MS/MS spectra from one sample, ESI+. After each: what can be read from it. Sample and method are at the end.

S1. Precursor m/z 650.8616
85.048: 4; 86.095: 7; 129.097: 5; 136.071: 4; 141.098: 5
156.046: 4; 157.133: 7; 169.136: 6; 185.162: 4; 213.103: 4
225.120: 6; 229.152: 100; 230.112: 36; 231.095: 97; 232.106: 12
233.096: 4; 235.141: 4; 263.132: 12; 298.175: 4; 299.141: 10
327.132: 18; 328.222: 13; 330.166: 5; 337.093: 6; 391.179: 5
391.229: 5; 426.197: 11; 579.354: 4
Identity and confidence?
Small ions: 157.133 C8H17N2O+, 86.095 C5H12N+. Retention time: 3.9 min.

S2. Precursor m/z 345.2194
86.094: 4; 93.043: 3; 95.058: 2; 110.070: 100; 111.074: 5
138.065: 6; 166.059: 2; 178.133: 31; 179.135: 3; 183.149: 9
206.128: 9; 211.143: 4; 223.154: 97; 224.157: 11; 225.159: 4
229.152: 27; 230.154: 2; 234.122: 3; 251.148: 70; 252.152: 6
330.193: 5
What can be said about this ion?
Likely magnesium adduct ion: MgC13H34N2O5Na+. Retention time: 3.9 min.

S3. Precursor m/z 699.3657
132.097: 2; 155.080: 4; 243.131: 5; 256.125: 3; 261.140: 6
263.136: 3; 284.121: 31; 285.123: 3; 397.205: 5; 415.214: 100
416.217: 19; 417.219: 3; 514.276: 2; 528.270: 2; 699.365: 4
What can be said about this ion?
Unknown. Retention time: 3.8 min.

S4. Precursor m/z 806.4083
120.079: 4 [C8H10N+]; 169.097: 4; 181.094: 2; 186.127: 2; 217.134: 10
219.143: 4; 245.114: 100; 246.115: 14; 247.114: 5; 247.144: 9
263.136: 4; 288.168: 4; 296.159: 3; 316.162: 9 [C17H22N3O3+]; 318.178: 7 [C17H24N3O3+]
392.183: 4; 393.189: 3; 415.230: 6; 416.231: 2; 420.233: 3
489.233: 38; 490.234: 12; 534.303: 5; 535.332: 2; 560.269: 12
562.304: 6; 563.304: 2; 806.414: 11
Best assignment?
Tentatively CC(NC(=O)C(NC(=O)C(N)Cc1ccccc1)C(C)C)C(=O)N1CCCC1C(=O)NC(Cc1ccccc1)C(=O)N1CCCC1C(=O)NC(CCC(=O)O)C(=O)O or a related isomer (C41H55N7O10, [M+H]+). Likely class: Carboxylic acids and derivatives. Retention time: 3.9 min.
Structure candidates for C41H55N7O10 [M+H]+, most likely first: CC(NC(=O)C(NC(=O)C(N)Cc1ccccc1)C(C)C)C(=O)N1CCCC1C(=O)NC(Cc1ccccc1)C(=O)N1CCCC1C(=O)NC(CCC(=O)O)C(=O)O 58%; something else 42%

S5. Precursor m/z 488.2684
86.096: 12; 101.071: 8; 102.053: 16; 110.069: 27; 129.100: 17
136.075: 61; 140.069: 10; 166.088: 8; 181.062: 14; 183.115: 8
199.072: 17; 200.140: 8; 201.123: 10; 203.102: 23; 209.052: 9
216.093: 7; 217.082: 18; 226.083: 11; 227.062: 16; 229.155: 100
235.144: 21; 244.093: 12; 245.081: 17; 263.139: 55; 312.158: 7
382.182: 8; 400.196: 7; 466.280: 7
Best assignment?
Small ions: 102.053 C4H8NO2+, 101.071 C4H9N2O+, 86.096 C5H12N+. Retention time: 3.5 min.

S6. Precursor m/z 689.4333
110.069: 12 [C5H8N3+]; 129.103: 2; 178.134: 2; 211.142: 12 [C11H19N2O2+]; 223.152: 32
224.154: 4; 226.167: 2; 229.152: 100 [C11H21N2O3+]; 230.156: 10; 231.165: 2
251.146: 44; 252.152: 2; 342.236: 4; 433.288: 2; 439.287: 26
440.289: 7; 461.286: 13; 462.288: 5; 552.373: 6; 689.430: 23 [precursor]
Identity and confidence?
Likely formula C34H56N8O7 ([M+H]+, ion C34H57N8O7+). Retention time: 3.9 min.
Structure candidates for C34H56N8O7 [M+H]+, most likely first: CC(C)CC(NC(=O)C1CCCN1C(=O)C(CC(C)C)NC(=O)C1CCCN1C(=O)C(CC(C)C)NC(=O)C(N)Cc1cnc[nH]1)C(=O)O 28%; something else 72%

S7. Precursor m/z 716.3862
86.095: 13 [C5H12N+]; 183.111: 28 [C9H15N2O2+]; 199.068: 19 [C8H11N2O4+]; 200.137: 33 [C9H18N3O2+]; 211.106: 15 [C10H15N2O3+]
228.132: 100 [C10H18N3O3+]; 229.119: 19; 244.090: 41; 245.075: 16; 245.185: 16 [C12H25N2O3+]
357.174: 42; 358.155: 22; 359.115: 36; 427.180: 16; 444.206: 21
454.190: 18; 455.176: 24 [C19H27N4O9+]; 471.219: 27; 472.201: 51 [C19H30N5O9+]; 473.201: 17
540.267: 13; 556.305: 16; 557.288: 21; 567.273: 14; 584.306: 20
585.286: 28; 586.284: 14; 716.380: 49 [precursor]
Which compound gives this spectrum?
Likely formula C31H53N7O12 ([M+H]+, ion C31H54N7O12+). Retention time: 3.7 min.

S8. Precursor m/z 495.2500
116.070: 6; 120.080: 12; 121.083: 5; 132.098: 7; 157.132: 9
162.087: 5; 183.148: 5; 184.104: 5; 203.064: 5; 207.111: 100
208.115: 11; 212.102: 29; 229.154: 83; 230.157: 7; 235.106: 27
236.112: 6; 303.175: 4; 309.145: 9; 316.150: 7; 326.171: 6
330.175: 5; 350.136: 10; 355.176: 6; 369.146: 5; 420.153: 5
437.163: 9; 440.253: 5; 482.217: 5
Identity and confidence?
Small ions: 120.080 C8H10N+, 116.070 C5H10NO2+. Retention time: 3.9 min.

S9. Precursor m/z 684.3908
84.045: 4; 169.125: 4; 173.094: 5 [C12H13O+]; 181.096: 4; 183.153: 5
185.163: 6 [C10H21N2O+]; 198.125: 4 [C14H16N+]; 199.106: 5 [C9H15N2O3+]; 213.119: 11 [C5H17N4O5+]; 215.138: 8 [C10H19N2O3+]
217.089: 5; 226.078: 6; 228.142: 4 [C9H18N5O2+]; 230.111: 100; 231.113: 10
240.095: 6; 243.131: 56; 244.094: 4; 244.130: 15; 260.116: 5
263.139: 5; 356.217: 34; 357.219: 10; 400.192: 4; 427.293: 4 [C26H39N2O3+]
428.185: 4; 455.283: 10; 684.391: 4 [precursor]
What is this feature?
Likely formula C31H53N7O10 ([M+H]+, ion C31H54N7O10+). Likely class: Carboxylic acids and derivatives. Retention time: 3.5 min.

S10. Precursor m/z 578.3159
110.070: 14 [C5H8N3+]; 115.084: 9; 116.068: 25; 120.079: 31 [C8H10N+]; 130.051: 12
136.073: 42; 147.076: 43 [C5H11N2O3+]; 173.124: 33; 174.123: 9 [C7H16N3O2+]; 191.112: 9 [C6H15N4O3+]
197.131: 7 [C15H17+]; 201.120: 100; 202.124: 17; 211.145: 8 [C16H19+]; 213.084: 9
219.072: 7; 219.112: 19 [C12H15N2O2+]; 227.102: 9 [C10H15N2O4+]; 235.140: 9; 244.126: 74 [C10H18N3O4+]
245.127: 25; 255.165: 14 [C8H23N4O5+]; 263.140: 12 [C19H19O+]; 264.141: 11; 279.131: 37 [C14H19N2O4+]
282.178: 10 [C14H24N3O3+]; 284.129: 8; 300.187: 54
Which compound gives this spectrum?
Likely formula C28H43N5O8 ([M+H]+, ion C28H44N5O8+). Retention time: 3.6 min.

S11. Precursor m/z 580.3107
110.068: 12; 116.069: 19 [C5H10NO2+]; 120.079: 35 [C8H10N+]; 121.084: 6; 129.101: 5 [C6H13N2O+]
133.063: 4 [C9H9O+]; 147.075: 6 [C5H11N2O3+]; 157.124: 6; 169.132: 9 [C9H17N2O+]; 187.104: 40
189.086: 4 [C7H13N2O4+]; 215.135: 4; 219.149: 6 [C13H19N2O+]; 226.151: 7 [C11H20N3O2+]; 229.155: 5
240.110: 4 [C14H14N3O+]; 243.134: 4; 247.143: 8 [C14H19N2O2+]; 263.138: 15 [C14H19N2O3+]; 267.149: 99 [C17H19N2O+]
268.148: 19 [C9H22N3O6+]; 269.122: 4 [C11H17N4O4+]; 292.163: 5 [C15H22N3O3+]; 295.142: 100 [C18H19N2O2+]; 296.147: 15
394.215: 21 [C28H28NO+ loss of C3H14N4O5]; 395.224: 5 [C19H31N4O5+ loss of C12H11NO]; 465.248: 5
Which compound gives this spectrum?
Likely CC(NC(=O)C(NC(=O)C(Cc1ccccc1)NC(=O)C(N)Cc1ccccc1)C(C)C)C(=O)N1CCCC1C(=O)O or a close isomer (C31H41N5O6, [M+H]+). Likely class: Polypeptides. Retention time: 3.8 min.
Structure candidates for C31H41N5O6 [M+H]+, most likely first: CC(NC(=O)C(NC(=O)C(Cc1ccccc1)NC(=O)C(N)Cc1ccccc1)C(C)C)C(=O)N1CCCC1C(=O)O 76%; something else 24%

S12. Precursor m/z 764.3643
102.053: 8; 116.067: 8; 120.044: 8 [C7H6NO+]; 147.076: 7 [C5H11N2O3+]; 148.041: 8 [C5H10NO2S+]
157.133: 7 [C8H17N2O+]; 183.147: 18 [C10H19N2O+]; 199.106: 7 [C9H15N2O3+]; 211.142: 36 [C11H19N2O2+]; 212.148: 11
244.125: 15; 245.092: 13; 253.092: 6; 318.175: 13 [C12H24N5O5+]; 324.151: 7
332.129: 19; 341.182: 6; 350.135: 35; 358.175: 7; 415.232: 100
416.240: 26; 418.203: 6; 447.193: 13; 532.281: 11; 560.268: 18
562.265: 14; 701.367: 9; 764.372: 13
Identity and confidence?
Tentative composition C35H54N7O10S+. Retention time: 3.8 min.
Structure candidates for C35H53N7O10S [M+H]+, most likely first: CC(C)CC(NC(=O)C1CCCN1C(=O)C(CCS(C)=O)NC(=O)C(NC(=O)C(N)C(C)O)C(C)O)C(=O)NC(Cc1c[nH]c2ccccc12)C(=O)O (in silico) 11%; CCC(C)C(NC(=O)C1CCCN1C(=O)C(CCS(C)=O)NC(=O)C(NC(=O)C(N)C(C)O)C(C)O)C(=O)NC(Cc1c[nH]c2ccccc12)C(=O)O (in silico) 4%; something else 85%

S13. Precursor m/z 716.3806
86.095: 16 [C5H12N+]; 183.111: 40 [C9H15N2O2+]; 200.137: 43 [C9H18N3O2+]; 217.080: 14; 228.133: 82 [C10H18N3O3+]
229.117: 35; 244.090: 48 [C9H14N3O5+]; 245.076: 34; 245.184: 16 [C12H25N2O3+]; 312.158: 19
330.164: 20; 341.180: 21; 357.175: 20; 358.159: 23; 359.118: 85
359.225: 18 [C16H31N4O5+]; 360.118: 16; 427.179: 36; 444.210: 29; 455.176: 59 [C19H27N4O9+]
472.202: 100 [C19H30N5O9+]; 473.203: 27; 540.267: 27; 557.290: 33; 558.294: 14
585.287: 40; 586.287: 16; 716.379: 83 [precursor]
What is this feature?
Likely formula C31H53N7O12 ([M+H]+, ion C31H54N7O12+). Retention time: 3.8 min.

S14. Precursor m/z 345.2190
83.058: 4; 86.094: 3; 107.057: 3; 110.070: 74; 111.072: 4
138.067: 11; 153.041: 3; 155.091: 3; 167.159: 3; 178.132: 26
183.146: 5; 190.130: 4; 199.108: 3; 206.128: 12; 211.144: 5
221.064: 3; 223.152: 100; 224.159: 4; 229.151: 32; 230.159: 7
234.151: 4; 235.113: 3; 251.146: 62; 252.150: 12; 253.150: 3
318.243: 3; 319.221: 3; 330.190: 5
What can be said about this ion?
Likely magnesium adduct ion: MgC13H34N2O5Na+. Retention time: 3.9 min.

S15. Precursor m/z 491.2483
70.065: 6 [C4H8N+]; 84.081: 6 [C5H10N+]; 102.054: 22 [C4H8NO2+]; 116.069: 7 [C5H10NO2+]; 118.085: 6 [C5H12NO2+]
120.077: 16; 129.100: 18 [C6H13N2O+]; 136.074: 16 [C8H10NO+]; 166.082: 7 [C4H12N3O4+]; 171.076: 7
178.066: 5; 181.096: 9 [C9H13N2O2+]; 183.155: 5; 185.161: 6; 187.105: 6 [C8H15N2O3+]
195.110: 7 [C10H15N2O2+]; 201.120: 54 [C9H17N2O3+]; 209.092: 8 [C10H13N2O3+]; 217.079: 5 [C8H13N2O5+]; 227.101: 12 [C10H15N2O4+]
229.116: 14 [C10H17N2O4+]; 235.117: 6; 263.137: 100 [C14H19N2O3+]; 264.137: 22; 269.119: 9
279.133: 6; 296.121: 6 [C13H18N3O5+ loss of C11H17NO2]; 324.162: 7
Identity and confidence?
Likely formula C24H34N4O7 ([M+H]+, ion C24H35N4O7+). Retention time: 3.4 min.
Structure candidates for C24H34N4O7 [M+H]+, most likely first: CC(C)C(NC(=O)C(N)CCC(=O)O)C(=O)N1CCCC1C(=O)NC(Cc1ccccc1)C(=O)O (in silico) 11%; CCC(C)C(NC(=O)C(N)CC(=O)O)C(=O)N1CCCC1C(=O)NC(Cc1ccccc1)C(=O)O 10%; something else 79%

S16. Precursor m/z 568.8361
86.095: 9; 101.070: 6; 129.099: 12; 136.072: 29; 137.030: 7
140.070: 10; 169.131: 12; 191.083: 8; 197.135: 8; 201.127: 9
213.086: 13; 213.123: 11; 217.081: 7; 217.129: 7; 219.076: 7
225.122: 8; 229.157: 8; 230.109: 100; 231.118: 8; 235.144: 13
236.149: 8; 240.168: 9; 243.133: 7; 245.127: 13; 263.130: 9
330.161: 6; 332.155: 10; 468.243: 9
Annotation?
Small ions: 140.070 C7H10NO2+, 101.070 C4H9N2O+, 86.095 C5H12N+. Retention time: 3.7 min.

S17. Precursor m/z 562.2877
104.050: 4; 110.070: 5 [C5H8N3+]; 112.070: 4; 120.080: 7 [C8H10N+]; 128.104: 4
129.101: 10 [C6H13N2O+]; 141.062: 8; 175.105: 5 [C7H15N2O3+]; 176.113: 4; 185.090: 23 [C8H13N2O3+]
197.125: 7; 203.098: 19; 213.119: 4; 215.137: 6 [C10H19N2O3+]; 217.078: 6
229.100: 6; 229.152: 100 [C11H21N2O3+]; 230.157: 10; 242.149: 4; 243.126: 4 [C10H19N4OS+]
244.119: 3; 263.136: 13 [C14H19N2O3+]; 286.135: 4; 316.127: 11; 360.201: 6
382.190: 6; 443.224: 3; 518.247: 4
Annotation?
Likely formula C24H43N5O8S ([M+H]+, ion C24H44N5O8S+). A better scan would help confirm this. Retention time: 3.5 min.

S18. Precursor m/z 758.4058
171.110: 3; 199.104: 4; 217.133: 10 [C13H17N2O+]; 218.131: 2; 227.101: 20
228.106: 2; 245.126: 16 [C14H17N2O2+]; 246.129: 2; 247.125: 4; 263.138: 2
268.165: 12; 273.154: 2; 326.164: 3; 344.179: 100; 345.182: 18
346.187: 2; 387.236: 5; 415.227: 6; 416.231: 2; 471.219: 3
491.251: 6; 588.302: 37; 589.302: 12; 758.406: 8 [precursor]
Best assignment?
Likely formula C37H55N7O10 ([M+H]+, ion C37H56N7O10+). Likely class: Carboxylic acids and derivatives. Retention time: 3.9 min.
Structure candidates for C37H55N7O10 [M+H]+, most likely first: CC(NC(=O)C(N)C(C)C)C(=O)N1CCCC1C(=O)NC(Cc1ccccc1)C(=O)N1CCCC1C(=O)NC(CCC(=O)O)C(=O)NC(C(=O)O)C(C)C (in silico) 22%; something else 78%

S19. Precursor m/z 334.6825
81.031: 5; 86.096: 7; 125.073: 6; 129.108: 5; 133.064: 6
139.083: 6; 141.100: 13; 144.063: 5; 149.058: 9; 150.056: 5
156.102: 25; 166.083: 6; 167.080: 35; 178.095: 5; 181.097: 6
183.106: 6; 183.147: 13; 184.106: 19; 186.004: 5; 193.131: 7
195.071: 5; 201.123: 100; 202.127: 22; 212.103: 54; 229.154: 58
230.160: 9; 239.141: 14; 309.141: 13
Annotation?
Small ions: 86.096 C5H12N+. Retention time: 3.5 min.

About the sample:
Organism: Mus musculus
Instrument: maXis
Preparation in this study: Fecal cultures exposed to bile acid conjugates, extracted, and analysed by LC-MS/MS on a Bruker maXis qTOF.
Sample metadata: method: LC-MS maXis; dose: 50 uM; material: fecal culture; treatment: Leu-conjugated bile acid
Study: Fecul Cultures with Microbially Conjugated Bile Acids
Keywords: Bile acid
MassIVE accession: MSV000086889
